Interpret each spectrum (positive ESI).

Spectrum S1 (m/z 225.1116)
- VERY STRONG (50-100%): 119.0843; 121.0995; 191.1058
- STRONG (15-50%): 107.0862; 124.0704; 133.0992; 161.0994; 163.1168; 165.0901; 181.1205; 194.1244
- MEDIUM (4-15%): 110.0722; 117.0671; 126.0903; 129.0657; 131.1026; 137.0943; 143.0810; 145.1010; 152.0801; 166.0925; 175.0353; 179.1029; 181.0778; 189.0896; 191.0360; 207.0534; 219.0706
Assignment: The ion is C12H17O4+. Much of the strong signal is not assigned to this ion. Retention time: 151 s.

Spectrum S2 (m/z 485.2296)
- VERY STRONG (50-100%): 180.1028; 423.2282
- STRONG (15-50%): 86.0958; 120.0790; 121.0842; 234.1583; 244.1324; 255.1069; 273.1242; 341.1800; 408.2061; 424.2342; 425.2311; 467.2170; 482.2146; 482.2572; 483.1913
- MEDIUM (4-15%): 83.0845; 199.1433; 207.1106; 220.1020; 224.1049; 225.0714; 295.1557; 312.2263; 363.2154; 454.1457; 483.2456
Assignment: [M+H]+ of C24H29FN6O4, probably CC(C)c1nc(N(C)c2ncnn2C)nc(-c2ccc(F)cc2)c1C=CC(O)CC(O)CC(=O)O. Confidence 0.71. Retention time: 149 s.
Peak assignments: 83.0845 C6H11+; 86.0958 C5H12N+; 180.1028 C7H15FNO3+; 199.1433 C10H19N2O2+; 220.1020 C6H14N5O4+; 225.0714 C7H9N6O3+; 234.1583 C13H20N3O+; 255.1069 C10H15N4O4+; 423.2282 C23H28FN6O+ (loss of CH2O3); 467.2170 C24H28FN6O3+ (loss of H2O)
Candidates for C24H29FN6O4 [M+H]+, with the chance of each: CC(C)c1nc(N(C)c2ncnn2C)nc(-c2ccc(F)cc2)c1C=CC(O)CC(O)CC(=O)O, p=0.71; not listed, p=0.29

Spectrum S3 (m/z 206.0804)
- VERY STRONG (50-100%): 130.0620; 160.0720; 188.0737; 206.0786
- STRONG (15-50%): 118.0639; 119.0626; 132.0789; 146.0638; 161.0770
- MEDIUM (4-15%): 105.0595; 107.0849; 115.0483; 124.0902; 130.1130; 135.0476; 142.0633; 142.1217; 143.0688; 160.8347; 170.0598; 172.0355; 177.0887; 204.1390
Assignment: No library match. No confident formula. Neutral losses: 2 H2O to 170.0598, CH2O2 + H2O to 142.0633, C2H2O3 to 132.0789. Small ions: 118.0639 C8H8N+, 107.0849 C8H11+. Retention time: 153 s.

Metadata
Source: Homo sapiens
Mass spectrometer: maXis
Method: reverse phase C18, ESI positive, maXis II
Material: feces
Extract: methanol-water (1:1)
Clinical group: healthy
Data set: twin study
